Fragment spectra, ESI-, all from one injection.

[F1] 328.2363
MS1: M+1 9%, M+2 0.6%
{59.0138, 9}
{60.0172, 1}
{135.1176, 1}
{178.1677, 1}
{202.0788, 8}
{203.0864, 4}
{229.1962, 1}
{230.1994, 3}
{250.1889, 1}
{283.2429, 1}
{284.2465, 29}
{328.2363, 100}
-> The ion is C22H31O2-. The selected precursor is its M+1 isotope peak. Observed at 1.2 min. Collision energy 33.

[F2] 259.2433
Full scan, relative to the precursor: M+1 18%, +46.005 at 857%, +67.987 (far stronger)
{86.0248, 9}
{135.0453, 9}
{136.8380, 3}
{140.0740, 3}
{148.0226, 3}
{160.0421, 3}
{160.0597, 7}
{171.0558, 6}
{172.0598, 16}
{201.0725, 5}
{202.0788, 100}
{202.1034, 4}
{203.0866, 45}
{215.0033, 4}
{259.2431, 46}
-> Ion formula probably C19H31-. May be an in-source fragment. Some main peaks are unassigned, so the spectrum may be mixed. Observed at 1.1 min. Collision energy 33.

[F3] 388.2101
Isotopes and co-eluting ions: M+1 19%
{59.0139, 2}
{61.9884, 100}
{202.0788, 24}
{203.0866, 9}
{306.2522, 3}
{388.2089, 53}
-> Unassigned. Observed at 1.1 min. Collision energy 33.

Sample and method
Acquired on: Thermo Orbitrap Exploris 120
Preparation in this study: 25 mg colon homogenized in cold 80% methanol, dried, reconstituted; HILIC (BEH Amide) LC on Orbitrap Exploris 120, negative ESI, m/z 70-1050; pooled QC injected every 10 runs.
Run type: pooled QC
Sample: chromatography: HILIC; ACQUITY UPLC BEH Amide (150 x 2.1 mm, 1.7 μm); material: Colon
Data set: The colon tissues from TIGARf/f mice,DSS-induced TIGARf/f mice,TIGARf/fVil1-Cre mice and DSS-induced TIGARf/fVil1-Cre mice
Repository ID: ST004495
